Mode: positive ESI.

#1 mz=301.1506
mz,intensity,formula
106.071,46,
121.068,44,
125.078,46,
131.086,43,C10H11+
154.046,50,C5H9NNaO3+
163.050,47,
205.129,154,C10H18N2NaO+
211.020,46,
301.151,999,C15H22N2NaO3+ (precursor)
Result: Likely santacruzamate A, CCOC(=O)NCCCC(=O)NCCc1ccccc1 (C15H22N2O3, [M+Na]+). Class: Carboxylic acids and derivatives. This ion alone may not settle the call. Confidence 0.84. tR 3.6 min.

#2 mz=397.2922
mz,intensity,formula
103.055,35,
105.070,34,
121.063,157,C8H9O+
122.070,54,
127.147,43,C9H19+
133.086,74,
135.076,28,
147.082,48,C10H11O+
149.094,29,
163.108,29,
165.091,171,C10H13O2+
166.090,24,
175.153,28,
177.114,39,
183.105,32,
193.132,36,
207.137,27,
209.117,121,C12H17O3+
219.123,37,
219.181,38,
227.122,67,
248.204,30,
271.153,999,C14H23O5+
271.697,36,
272.157,244,
273.162,23,
291.230,75,C19H31O2+
292.242,27,
357.215,23,
397.291,113,C23H41O5+ (precursor)
Result: [M+H]+ of C23H40O5; a weak lead is CCCCCCC(C)(C)c1ccc(OCCOCCOCCOCCO)cc1 or something close to it. Confidence 0.51. tR 7.9 min.
Possible structures for C23H40O5 [M+H]+ (probability): CCCCCCC(C)(C)c1ccc(OCCOCCOCCOCCO)cc1 (0.38); CCCC(C)(CC(C)C)c1ccc(OCCOCCOCCOCCO)cc1 (0.05); CCC(C)CCC(CC)c1ccc(OCCOCCOCCOCCO)cc1 (0.04); none of these (0.53)

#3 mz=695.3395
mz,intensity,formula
205.082,67,C7H13N2O5+
207.099,64,C7H15N2O5+
233.080,114,
234.083,76,
246.154,73,
256.132,196,
269.100,70,C13H17O6+
292.154,113,
302.137,135,
320.149,279,
377.215,73,
394.219,70,
416.213,76,C29H26N3+
503.246,196,
504.244,135,
506.352,102,C35H44N3+
507.360,89,C37H47O+
528.328,169,
549.282,176,
588.355,105,C39H46N3O2+
593.276,468,C35H37N4O5+
594.279,266,
595.272,167,
632.437,90,
640.454,216,
649.298,101,C38H41N4O6+
650.321,70,C39H44N3O6+
691.441,249,
691.500,93,
691.522,108,
692.452,345,
692.506,206,
693.242,172,
693.453,207,
693.528,85,
695.343,999,C40H47N4O7+ (precursor)
Result: Tentative composition C40H47N4O7+. A better scan would help confirm this. Confidence 0.61. tR 12.2 min.

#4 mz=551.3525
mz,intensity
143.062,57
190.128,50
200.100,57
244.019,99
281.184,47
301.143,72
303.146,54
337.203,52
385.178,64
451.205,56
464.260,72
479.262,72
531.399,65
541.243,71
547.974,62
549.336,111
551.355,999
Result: Tentative composition C31H51O8+. A better scan would help confirm this. tR 7.5 min.

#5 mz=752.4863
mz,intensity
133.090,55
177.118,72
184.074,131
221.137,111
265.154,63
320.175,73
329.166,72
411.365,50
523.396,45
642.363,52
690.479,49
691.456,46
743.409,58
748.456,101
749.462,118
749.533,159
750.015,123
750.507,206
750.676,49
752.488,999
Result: Tentative composition C41H71NO9P+. tR 10.6 min.

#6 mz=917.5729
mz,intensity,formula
116.054,44,
146.116,128,
465.229,51,
480.253,68,
503.242,122,
504.248,94,
521.252,109,
522.272,40,C33H36N3O3+
531.230,46,
547.228,76,
551.269,120,
552.272,161,
553.277,95,
565.248,304,C33H33N4O5+
566.249,107,
567.252,83,
579.262,381,C34H35N4O5+
580.265,247,C36H38NO6+
581.268,43,
591.254,68,
596.295,41,C37H42NO6+
606.244,120,C37H36NO7+
607.254,297,C35H35N4O6+
608.254,91,
609.263,40,C36H37N2O7+
639.281,452,C36H39N4O7+
640.287,266,
641.294,98,
745.495,44,
799.554,107,
800.560,53,
885.553,148,C55H73N4O6+
886.562,70,
887.566,43,C55H75N4O6+
915.665,45,
917.582,999,C56H77N4O7+ (precursor)
Result: Tentative composition C56H77N4O7+. Confidence 0.63. tR 13.6 min.
Possible structures for C56H76N4O7 [M+H]+ (probability): C=Cc1c(C)c2cc3nc(c4c5nc(cc6[nH]c(cc1[nH]2)c(C)c6CC)C(C)=C5C(=O)OC4(OC)C(=O)OC)C(CCC(=O)OCC=C(C)CCCC(C)CCCC(C)CCCC(C)C)C3C (0.30); none of these (0.70)

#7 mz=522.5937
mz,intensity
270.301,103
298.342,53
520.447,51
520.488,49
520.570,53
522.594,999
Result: Tentative composition C36H76N+. A better scan would help confirm this. tR 13.5 min.

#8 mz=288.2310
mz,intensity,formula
91.052,40,
92.060,20,
105.072,23,C8H9+
107.898,31,
109.099,76,
114.092,43,C6H12NO+
115.052,45,
115.989,23,
117.070,383,C9H9+
118.073,54,
119.082,64,
123.115,19,C9H15+
129.068,37,C10H9+
131.084,234,
132.090,22,
133.100,42,C10H13+
134.100,20,
138.088,20,
138.123,20,
139.136,70,
140.145,39,C9H18N+
141.150,23,
147.118,27,C11H15+
173.132,156,C13H17+
175.147,41,C13H19+
184.167,30,
200.145,56,C14H18N+
218.151,25,
233.154,22,
241.162,29,
249.184,29,
270.168,32,
273.188,28,
288.232,999,C19H30NO+ (precursor)
Result: Ion C19H30NO+, likely [M+H]+ of C19H29NO; structure open. Confidence 0.78. tR 5.6 min.

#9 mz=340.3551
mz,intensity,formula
100.077,52,C5H10NO+
102.090,47,C5H12NO+
123.117,46,C9H15+
130.158,232,C8H20N+
144.159,47,
210.218,57,
228.233,147,C14H30NO+
229.233,77,
284.295,250,C18H38NO+
285.294,59,
304.305,58,
321.315,44,
338.341,304,
340.357,999,C22H46NO+ (precursor)
Result: Ion C22H46NO+, likely [M+H]+ of C22H45NO; structure open. Class: Fatty Acyls. Confidence 0.96. tR 11.9 min.
Possible structures for C22H45NO [M+H]+ (probability): N,N-dibutyltetradecanamide, CCCCCCCCCCCCCC(=O)N(CCCC)CCCC (0.30); none of these (0.70)

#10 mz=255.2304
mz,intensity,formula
93.074,38,
93.865,43,
95.085,33,
97.063,41,
101.061,27,
101.091,39,
109.100,66,C8H13+
111.083,48,
111.114,58,
121.101,86,C9H13+
123.117,56,C9H15+
125.136,28,
129.086,32,
135.116,323,C10H15+
137.134,36,
139.111,51,C9H15O+
143.104,93,
149.130,105,
150.135,34,
151.147,29,
153.126,79,C10H17O+
157.127,41,
163.146,58,
167.177,69,
171.119,39,
171.138,69,C10H19O2+
181.185,30,
191.179,999,C14H23+
192.183,162,
193.184,58,
209.189,645,C14H25O+
210.190,207,
211.124,51,
211.193,36,
253.138,32,
255.232,275,C16H31O2+ (precursor)
Result: Ion C16H31O2+, likely [M+H]+ of C16H30O2; structure open. Class: Fatty Acyls. Confidence 0.80. tR 10.4 min.

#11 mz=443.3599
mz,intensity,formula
105.069,184,C8H9+
119.086,47,C9H11+
122.097,49,C8H12N+
189.139,378,C12H17N2+
190.123,939,C12H16NO+
191.128,173,
207.148,73,C12H19N2O+
237.228,65,
322.271,78,C20H36NO2+
323.289,80,
426.359,39,
443.363,999,C28H47N2O2+ (precursor)
Result: Ion C28H47N2O2+, likely [M+H]+ of C28H46N2O2; structure open. Confidence 0.87. tR 9.1 min.
Possible structures for C28H46N2O2 [M+H]+ (probability): CCCCCCC=CCCCCCCCC(=O)NCCCC(=O)NCCc1ccccc1 (in silico) (0.23); none of these (0.77)

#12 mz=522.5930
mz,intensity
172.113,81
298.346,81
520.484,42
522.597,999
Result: Tentative composition C36H76N+. tR 13.9 min.

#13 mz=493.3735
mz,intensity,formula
105.069,37,
135.093,22,C8H11N2+
151.120,21,C7H16N2Na+
157.100,36,
171.125,20,
174.130,63,
175.111,46,
177.124,20,C10H18NaO+
188.109,20,C12H14NO+
192.143,19,
202.121,43,
203.118,30,
204.117,24,
210.113,20,
220.134,30,C13H18NO2+
225.126,27,
230.117,30,
245.160,21,C13H22N2NaO+
248.131,111,
249.134,30,
253.189,31,
263.165,32,
266.141,172,
281.184,25,
299.198,26,
305.180,21,
309.250,22,C16H34N2NaO2+
322.202,145,
323.206,34,
337.252,34,
365.241,30,C23H34NaO2+
378.261,31,
461.423,30,
484.729,22,
485.346,34,
493.378,999,C30H50N2NaO2+ (precursor)
Result: Ion C30H50N2NaO2+, likely [M+Na]+ of C30H50N2O2; structure open. This ion alone may not settle the call. Confidence 0.81. tR 10.1 min.

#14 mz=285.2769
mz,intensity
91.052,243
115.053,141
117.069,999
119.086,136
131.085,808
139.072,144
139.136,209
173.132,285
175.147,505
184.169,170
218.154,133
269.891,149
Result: Tentative composition C18H37O2+. tR 5.6 min.

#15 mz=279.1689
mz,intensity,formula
100.076,228,C5H10NO+
103.052,118,C3H7N2O2+
105.070,999,C8H9+ (piece *CCc1ccccc1)
106.073,117,
109.099,119,C8H13+
112.038,186,C5H6NO2+
122.097,87,C8H12N+ (piece *NCCc1ccccc1)
130.051,178,C5H8NO3+
147.072,90,
148.077,58,C9H10NO+ (piece *C(=O)NCCc1ccccc1)
158.080,157,C7H12NO3+ (piece *C(=O)CCCNC(=O)OCC)
189.144,100,
190.125,713,C12H16NO+ (piece *CCCC(=O)NCCc1ccccc1)
191.123,125,
217.088,59,
221.115,74,C13H17O3+
221.164,75,C13H21N2O+
233.128,907,C13H17N2O2+
234.128,300,
235.130,92,
267.108,80,
277.114,53,
277.144,105,
279.169,391,C15H23N2O3+ (precursor)
Result: Likely santacruzamate A, CCOC(=O)NCCCC(=O)NCCc1ccccc1 (C15H22N2O3, [M+H]+). Class: Carboxylic acids and derivatives. Confidence 0.88. tR 3.6 min.
Possible structures for C15H22N2O3 [M+H]+ (probability): santacruzamate A, CCOC(=O)NCCCC(=O)NCCc1ccccc1 (0.88); none of these (0.12)

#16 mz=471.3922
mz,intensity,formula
65.955,20,
105.070,125,C8H9+
122.098,34,C8H12N+
123.101,15,
133.088,61,
151.098,22,
155.102,19,
161.125,14,
166.086,19,
186.133,16,
189.140,208,C12H17N2+
189.197,18,
190.123,577,C12H16NO+
191.127,82,
192.130,24,
199.121,19,
207.150,94,C12H19N2O+
208.149,17,
255.140,20,
259.175,19,
344.240,14,
346.347,19,
350.304,89,C22H40NO2+
351.311,22,
351.703,15,
362.445,20,
428.257,20,
453.379,23,
459.286,19,
469.324,16,
469.688,18,
471.395,999,C30H51N2O2+ (precursor)
Result: Ion C30H51N2O2+, likely [M+H]+ of C30H50N2O2; structure open. Confidence 0.87. tR 10.1 min.
Possible structures for C30H50N2O2 [M+H]+ (probability): CCCCCCCCC=CCCCCCCCC(=O)NCCCC(=O)NCCc1ccccc1 (in silico) (0.19); none of these (0.81)

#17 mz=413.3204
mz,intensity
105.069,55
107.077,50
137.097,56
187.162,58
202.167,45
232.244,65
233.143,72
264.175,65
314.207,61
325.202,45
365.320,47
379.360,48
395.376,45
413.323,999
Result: Tentative composition C22H46NaO5+. This ion alone may not settle the call. tR 9.5 min.

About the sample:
Sample origin: Cyanobacteria
Acquired on: maXis
Preparation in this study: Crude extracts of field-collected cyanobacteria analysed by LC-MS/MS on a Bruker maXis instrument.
Sample: method: maXis LC-MS/MS; material: field-collected marine cyanobacteria crude extract
Dataset: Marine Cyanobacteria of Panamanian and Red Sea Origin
